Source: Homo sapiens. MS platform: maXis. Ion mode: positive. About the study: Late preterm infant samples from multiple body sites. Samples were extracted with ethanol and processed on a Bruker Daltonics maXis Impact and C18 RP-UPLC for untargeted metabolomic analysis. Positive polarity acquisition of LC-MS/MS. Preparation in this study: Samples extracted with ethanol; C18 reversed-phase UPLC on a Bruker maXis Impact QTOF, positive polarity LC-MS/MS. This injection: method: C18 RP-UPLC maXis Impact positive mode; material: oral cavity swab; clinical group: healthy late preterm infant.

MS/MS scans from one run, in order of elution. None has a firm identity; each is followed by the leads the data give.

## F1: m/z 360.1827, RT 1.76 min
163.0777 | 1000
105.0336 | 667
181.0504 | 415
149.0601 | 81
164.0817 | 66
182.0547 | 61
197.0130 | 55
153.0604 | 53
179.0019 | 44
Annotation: The ion is C20H26NO5+. Class: Benzene and substituted derivatives.
Peaks: 105.0336 C7H5O+; 149.0601 C9H9O2+; 181.0504 C9H9O4+ (C11H17NO lost)

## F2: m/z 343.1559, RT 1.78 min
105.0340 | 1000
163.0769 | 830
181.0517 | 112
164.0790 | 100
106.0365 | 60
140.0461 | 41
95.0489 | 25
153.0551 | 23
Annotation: [M+H]+ of C20H22O5; best candidate, uncertain: Di(propylene glycol) dibenzoate, CC(COCC(C)OC(=O)c1ccccc1)OC(=O)c1ccccc1. Class: Benzene and substituted derivatives.
Possible structures for C20H22O5 [M+H]+ (probability): Di(propylene glycol) dibenzoate, CC(COCC(C)OC(=O)c1ccccc1)OC(=O)c1ccccc1: 0.60; 2-(2-benzoyloxypropoxy)propyl benzoate, CC(COC(=O)c1ccccc1)OCC(C)OC(=O)c1ccccc1: 0.11; 3-(3-benzoyloxypropoxy)propyl benzoate, O=C(OCCCOCCCOC(=O)c1ccccc1)c1ccccc1: 0.10; 2-(1-benzoyloxypropan-2-yloxy)propyl benzoate, CC(COC(=O)c1ccccc1)OC(C)COC(=O)c1ccccc1: 0.09; none of these: 0.10
Peaks: 105.0340 C7H5O+; 163.0769 C10H11O2+ (C10H12O3 lost); 181.0517 C9H9O4+ (C11H14O lost)

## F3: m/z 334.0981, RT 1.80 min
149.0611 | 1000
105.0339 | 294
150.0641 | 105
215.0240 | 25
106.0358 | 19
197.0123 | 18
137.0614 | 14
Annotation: Formula: undetermined. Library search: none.

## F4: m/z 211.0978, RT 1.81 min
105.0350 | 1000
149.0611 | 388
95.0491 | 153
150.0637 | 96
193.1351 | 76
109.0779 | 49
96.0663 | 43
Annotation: Likely 2-(2-Hydroxyethoxy)ethyl benzoate, O=C(OCCOCCO)c1ccccc1 (C11H14O4, [M+H]+). Class: Benzene and substituted derivatives.
Possible structures for C11H14O4 [M+H]+ (probability): 2-(2-Hydroxyethoxy)ethyl benzoate, O=C(OCCOCCO)c1ccccc1: 0.74; none of these: 0.26
Peaks: 95.0491 C6H7O+ (C5H8O3 lost); 105.0350 C7H5O+ benzoyl; 149.0611 C9H9O2+ (piece *CCOC(=O)c1ccccc1)

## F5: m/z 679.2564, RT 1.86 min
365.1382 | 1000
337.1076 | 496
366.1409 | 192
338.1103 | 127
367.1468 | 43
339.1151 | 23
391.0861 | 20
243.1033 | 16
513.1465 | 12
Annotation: Candidate ion formulas, none certain: C33H43O15+ (97% of fragment height); C28H43N2O17+ (100% of fragment height); C40H39O10+ (97% of fragment height). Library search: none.

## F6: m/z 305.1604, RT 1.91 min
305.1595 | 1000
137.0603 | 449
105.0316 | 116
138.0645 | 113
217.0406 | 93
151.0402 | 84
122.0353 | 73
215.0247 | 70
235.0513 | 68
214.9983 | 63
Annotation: Tentative composition C12H26NaO7+. This ion alone may not settle the call.

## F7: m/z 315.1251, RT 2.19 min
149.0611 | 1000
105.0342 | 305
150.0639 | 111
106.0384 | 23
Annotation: [M+H]+ of C18H18O5; probably Diethylene glycol dibenzoate, O=C(OCCOCCOC(=O)c1ccccc1)c1ccccc1 or a near isomer.
Possible structures for C18H18O5 [M+H]+ (probability): Diethylene glycol dibenzoate, O=C(OCCOCCOC(=O)c1ccccc1)c1ccccc1: 0.48; none of these: 0.52
Peaks: 105.0342 C7H5O+; 149.0611 C9H9O2+ (C9H10O3 lost)

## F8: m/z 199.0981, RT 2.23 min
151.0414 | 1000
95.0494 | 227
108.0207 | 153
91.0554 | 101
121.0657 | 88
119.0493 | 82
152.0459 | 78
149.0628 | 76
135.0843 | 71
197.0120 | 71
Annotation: Ion C10H15O4+, likely [M+H]+ of C10H14O4; structure open. Some main peaks are unassigned, so the spectrum may be mixed.

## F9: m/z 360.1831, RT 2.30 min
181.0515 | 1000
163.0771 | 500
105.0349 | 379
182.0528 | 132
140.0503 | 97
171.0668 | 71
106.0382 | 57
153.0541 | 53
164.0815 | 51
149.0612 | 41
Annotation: [M+NH4]+ of C20H22O5; best candidate, uncertain: Di(propylene glycol) dibenzoate, CC(COCC(C)OC(=O)c1ccccc1)OC(=O)c1ccccc1. A better scan would help confirm this.
Possible structures for C20H22O5 [M+NH4]+ (probability): Di(propylene glycol) dibenzoate, CC(COCC(C)OC(=O)c1ccccc1)OC(=O)c1ccccc1: 0.56; 3-(3-benzoyloxypropoxy)propyl benzoate, O=C(OCCCOCCCOC(=O)c1ccccc1)c1ccccc1: 0.09; 2-(2-benzoyloxypropoxy)propyl benzoate, CC(COC(=O)c1ccccc1)OCC(C)OC(=O)c1ccccc1: 0.09; none of these: 0.26
Peaks: 105.0349 C7H5O+; 149.0612 C9H9O2+; 153.0541 C8H9O3+; 163.0771 C10H11O2+ (C10H15NO3 lost); 171.0668 C8H11O4+ (C12H15NO lost); 181.0515 C9H9O4+ (C11H17NO lost)

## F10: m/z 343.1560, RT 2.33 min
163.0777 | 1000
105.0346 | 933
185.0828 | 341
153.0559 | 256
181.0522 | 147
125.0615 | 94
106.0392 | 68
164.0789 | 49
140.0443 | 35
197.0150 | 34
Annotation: The ion is C20H23O5+.
Peaks: 105.0346 C7H5O+; 125.0615 C7H9O2+; 153.0559 C8H9O3+ (C12H14O2 lost); 185.0828 C9H13O4+ (C11H10O lost)

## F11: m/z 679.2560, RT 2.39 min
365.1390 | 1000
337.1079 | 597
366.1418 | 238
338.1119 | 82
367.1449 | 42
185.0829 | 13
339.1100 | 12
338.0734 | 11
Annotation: Candidate ion formulas, none certain: C33H43O15+ (100% of fragment height); C40H39O10+ (100% of fragment height); C31H44NaO15+ (100% of fragment height). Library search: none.

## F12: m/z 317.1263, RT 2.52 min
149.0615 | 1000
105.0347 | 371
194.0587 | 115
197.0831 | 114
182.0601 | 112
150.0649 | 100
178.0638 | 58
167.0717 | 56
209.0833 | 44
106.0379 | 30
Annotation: Likely Diethylene glycol dibenzoate, O=C(OCCOCCOC(=O)c1ccccc1)c1ccccc1 (C18H18O5, [M+H]+). What was isolated is the M+2 isotope of that ion.

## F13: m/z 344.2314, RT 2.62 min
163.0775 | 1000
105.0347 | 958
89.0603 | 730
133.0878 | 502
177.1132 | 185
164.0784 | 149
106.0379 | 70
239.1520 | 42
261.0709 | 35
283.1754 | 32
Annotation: Likely heptaethylene glycol, OCCOCCOCCOCCOCCOCCOCCO (C14H30O8, [M+NH4]+). Class: Organooxygen compounds.
Possible structures for C14H30O8 [M+NH4]+ (probability): heptaethylene glycol, OCCOCCOCCOCCOCCOCCOCCO: 0.88; none of these: 0.12
Peaks: 89.0603 C4H9O2+ (piece *CCOCCO); 105.0347 C7H5O+; 133.0878 C6H13O3+ (piece *CCOCCOCCO); 163.0775 C10H11O2+ (C4H23NO6 lost); 177.1132 C8H17O4+ (piece *CCOCCOCCOCCO)

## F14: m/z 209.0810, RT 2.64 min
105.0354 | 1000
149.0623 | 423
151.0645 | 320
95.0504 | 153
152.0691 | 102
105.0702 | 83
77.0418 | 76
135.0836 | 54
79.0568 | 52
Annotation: Ion C11H13O4+, likely [M+H]+ of C11H12O4; structure open.
Peaks: 95.0504 C6H7O+ (C5H6O3 lost); 105.0354 C7H5O+ (C4H8O3 lost); 105.0702 C8H9+ (C3H4O4 lost)

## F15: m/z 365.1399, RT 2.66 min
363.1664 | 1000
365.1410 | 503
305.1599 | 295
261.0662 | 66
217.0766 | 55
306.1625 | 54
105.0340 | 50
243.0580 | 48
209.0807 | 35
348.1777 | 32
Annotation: Tentative composition C20H22NaO5+. This ion alone may not settle the call. Some main peaks are unassigned, so the spectrum may be mixed.

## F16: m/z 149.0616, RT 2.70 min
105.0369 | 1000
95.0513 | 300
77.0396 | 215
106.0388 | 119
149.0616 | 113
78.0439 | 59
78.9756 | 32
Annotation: Candidate ion formulas, none certain: C6H13O2S+ (53% of fragment height). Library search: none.

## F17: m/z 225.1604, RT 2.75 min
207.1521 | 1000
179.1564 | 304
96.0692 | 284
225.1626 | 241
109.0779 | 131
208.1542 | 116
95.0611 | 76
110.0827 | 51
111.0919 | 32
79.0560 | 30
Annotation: The ion is C12H21N2O2+.

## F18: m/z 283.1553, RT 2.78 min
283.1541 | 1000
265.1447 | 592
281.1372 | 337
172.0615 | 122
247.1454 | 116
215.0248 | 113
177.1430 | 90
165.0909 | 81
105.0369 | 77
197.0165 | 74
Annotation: Tentative composition C15H23O5+. A better scan would help confirm this.

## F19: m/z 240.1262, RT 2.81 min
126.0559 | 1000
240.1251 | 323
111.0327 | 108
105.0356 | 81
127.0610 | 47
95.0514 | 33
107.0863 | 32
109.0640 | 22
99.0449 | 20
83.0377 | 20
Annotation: Ion C12H18NO4+, likely [M+H]+ of C12H17NO4; structure open.
Peaks: 105.0356 C7H5O+ (C5H13NO3 lost); 126.0559 C6H8NO2+ (C6H10O2 lost); 240.1251 precursor

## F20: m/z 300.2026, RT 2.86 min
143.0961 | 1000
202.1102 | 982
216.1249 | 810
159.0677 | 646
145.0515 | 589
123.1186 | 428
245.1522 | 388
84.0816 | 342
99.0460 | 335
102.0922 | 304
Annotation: Low-mass fragments fit 123.1186 C9H15+, 99.0460 C5H7O2+, 84.0816 C5H10N+. Formula: undetermined. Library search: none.

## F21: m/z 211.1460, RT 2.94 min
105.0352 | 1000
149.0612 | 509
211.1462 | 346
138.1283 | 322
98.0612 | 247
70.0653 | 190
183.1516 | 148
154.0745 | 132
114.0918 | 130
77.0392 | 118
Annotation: Tentative composition C11H19N2O2+. A better scan would help confirm this.
Peaks: 70.0653 C4H8N+ (C7H11NO2 lost); 77.0392 C6H5+ (C5H14N2O2 lost); 98.0612 C5H8NO+ (C6H11NO lost); 105.0352 C7H5O+ (C4H14N2O lost); 114.0918 C6H12NO+ (C5H7NO lost); 138.1283 C9H16N+ (C2H3NO2 lost); 183.1516 C10H19N2O+ (CO lost); 211.1462 precursor

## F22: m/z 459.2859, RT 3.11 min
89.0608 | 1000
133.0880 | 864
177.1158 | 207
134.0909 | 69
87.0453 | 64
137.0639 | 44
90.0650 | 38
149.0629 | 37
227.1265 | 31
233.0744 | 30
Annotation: Likely decaethylene glycol, OCCOCCOCCOCCOCCOCCOCCOCCOCCOCCO (C20H42O11, [M+H]+). Class: Organooxygen compounds.
Possible structures for C20H42O11 [M+H]+ (probability): decaethylene glycol, OCCOCCOCCOCCOCCOCCOCCOCCOCCOCCO: 0.86; none of these: 0.14
Peaks: 87.0453 C4H7O2+; 89.0608 C4H9O2+ (piece *CCOCCO); 133.0880 C6H13O3+ (piece *CCOCCOCCO)

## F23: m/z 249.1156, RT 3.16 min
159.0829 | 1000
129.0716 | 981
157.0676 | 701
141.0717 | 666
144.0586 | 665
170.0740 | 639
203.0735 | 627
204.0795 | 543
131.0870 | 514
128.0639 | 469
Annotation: The ion is C14H17O4+. A better scan would help confirm this.
Peaks: 129.0716 C10H9+ (C4H8O4 lost); 131.0870 C10H11+ (C4H6O4 lost); 141.0717 C11H9+ (C3H8O4 lost)

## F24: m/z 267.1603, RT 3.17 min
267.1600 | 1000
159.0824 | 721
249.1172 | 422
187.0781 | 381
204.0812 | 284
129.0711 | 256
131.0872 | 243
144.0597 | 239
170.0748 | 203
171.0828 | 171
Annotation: Tentative composition C15H23O4+. A better scan would help confirm this. Some main peaks are unassigned, so the spectrum may be mixed.

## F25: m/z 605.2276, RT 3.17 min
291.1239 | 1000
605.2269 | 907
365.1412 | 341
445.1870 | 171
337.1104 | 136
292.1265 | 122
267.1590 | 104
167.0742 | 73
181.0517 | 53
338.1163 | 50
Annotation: [M+Na]+ of C28H38O13; probably Lyoniresinol 9'-glucoside, COc1cc(C2c3c(cc(OC)c(O)c3OC)CC(CO)C2COC2OC(CO)C(O)C(O)C2O)cc(OC)c1O or a near isomer. Class: Lignan glycosides.
Possible structures for C28H38O13 [M+Na]+ (probability): Lyoniresinol 9'-glucoside, COc1cc(C2c3c(cc(OC)c(O)c3OC)CC(CO)C2COC2OC(CO)C(O)C(O)C2O)cc(OC)c1O: 0.72; Lyoniresinol 9-glucoside, COc1cc(C2c3c(cc(OC)c(O)c3OC)CC(COC3OC(CO)C(O)C(O)C3O)C2CO)cc(OC)c1O: 0.03; none of these: 0.25
Peaks: 181.0517 C9H9O4+; 605.2269 precursor

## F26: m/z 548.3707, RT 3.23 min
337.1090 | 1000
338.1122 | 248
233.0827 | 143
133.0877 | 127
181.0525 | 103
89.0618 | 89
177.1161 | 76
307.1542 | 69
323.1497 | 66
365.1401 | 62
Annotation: Tentative composition C24H54NO12+. A better scan would help confirm this. Some main peaks are unassigned, so the spectrum may be mixed.

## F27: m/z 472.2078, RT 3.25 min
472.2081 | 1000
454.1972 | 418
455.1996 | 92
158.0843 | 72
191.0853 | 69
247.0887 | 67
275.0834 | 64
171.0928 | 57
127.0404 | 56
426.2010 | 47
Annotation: Precursor loses H2O to 454.1972, CH2O2 to 426.2010. Candidate ion formulas, none certain: C28H30N3O2S+ (89% of fragment height). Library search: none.

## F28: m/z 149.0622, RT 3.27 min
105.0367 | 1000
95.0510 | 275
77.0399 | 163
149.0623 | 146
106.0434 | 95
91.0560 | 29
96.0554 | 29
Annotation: Candidate ion formulas, none certain: C6H13O2S+ (100% of fragment height). Under C6H13O2S+: fragments: 105.0367 C4H9OS+, 95.0510 C6H7O+, 77.0399 C6H5+. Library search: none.

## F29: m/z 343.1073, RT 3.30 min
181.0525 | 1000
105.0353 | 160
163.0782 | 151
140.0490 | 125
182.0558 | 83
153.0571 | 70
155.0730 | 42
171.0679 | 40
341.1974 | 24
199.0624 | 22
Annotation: Candidate ion formulas, none certain: C18H16FN2O4+ (97% of fragment height); C13H19N4O5S+ (97% of fragment height). Top candidate: [M+H]+ of C18H15FN2O4. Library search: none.

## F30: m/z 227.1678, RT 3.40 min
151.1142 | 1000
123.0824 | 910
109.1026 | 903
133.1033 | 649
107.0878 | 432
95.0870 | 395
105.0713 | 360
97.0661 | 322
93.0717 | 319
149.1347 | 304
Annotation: Ion C13H23O3+, likely [M+H]+ of C13H22O3; structure open.
Peaks: 93.0717 C7H9+ (C6H14O3 lost); 95.0870 C7H11+ (C6H12O3 lost); 97.0661 C6H9O+ (C7H14O2 lost); 105.0713 C8H9+ (C5H14O3 lost); 109.1026 C8H13+ (C5H10O3 lost); 123.0824 C8H11O+ (C5H12O2 lost); 133.1033 C10H13+ (C3H10O3 lost)

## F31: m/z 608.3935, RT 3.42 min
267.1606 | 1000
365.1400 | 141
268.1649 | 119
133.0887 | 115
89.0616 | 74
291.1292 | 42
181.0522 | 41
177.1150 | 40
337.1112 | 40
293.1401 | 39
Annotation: Likely HO-PEG13-OH, OCCOCCOCCOCCOCCOCCOCCOCCOCCOCCOCCOCCOCCO (C26H54O14, [M+NH4]+). A better scan would help confirm this.
Possible structures for C26H54O14 [M+NH4]+ (probability): HO-PEG13-OH, OCCOCCOCCOCCOCCOCCOCCOCCOCCOCCOCCOCCOCCO: 0.85; none of these: 0.15
Peaks: 89.0616 C4H9O2+ (piece *CCOCCO); 267.1606 C15H23O4+

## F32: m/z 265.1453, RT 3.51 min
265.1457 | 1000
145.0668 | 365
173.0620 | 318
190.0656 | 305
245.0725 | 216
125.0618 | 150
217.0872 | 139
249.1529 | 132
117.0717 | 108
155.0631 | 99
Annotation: Tentative composition C15H21O4+. A better scan would help confirm this.

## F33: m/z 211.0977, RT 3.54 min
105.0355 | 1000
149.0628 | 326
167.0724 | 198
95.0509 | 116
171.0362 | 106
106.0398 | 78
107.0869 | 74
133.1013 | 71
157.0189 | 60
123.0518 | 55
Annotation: [M+H]+ of C11H14O4; a weak lead is 2-(2-Hydroxyethoxy)ethyl benzoate, O=C(OCCOCCO)c1ccccc1 or something close to it. Class: Benzene and substituted derivatives.
Possible structures for C11H14O4 [M+H]+ (probability): 2-(2-Hydroxyethoxy)ethyl benzoate, O=C(OCCOCCO)c1ccccc1: 0.39; none of these: 0.61
Peaks: 95.0509 C6H7O+ (C5H8O3 lost); 105.0355 C7H5O+ (C4H10O3 lost); 107.0869 C8H11+ (C3H4O4 lost); 133.1013 C10H13+ (CH2O4 lost); 167.0724 C9H11O3+ (C2H4O lost)

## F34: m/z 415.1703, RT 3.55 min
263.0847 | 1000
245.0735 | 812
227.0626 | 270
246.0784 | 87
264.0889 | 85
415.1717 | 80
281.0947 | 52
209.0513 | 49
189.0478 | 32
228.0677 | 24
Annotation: Candidate ion formulas, none certain: C22H27N2O4S+ (98% of fragment height). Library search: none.
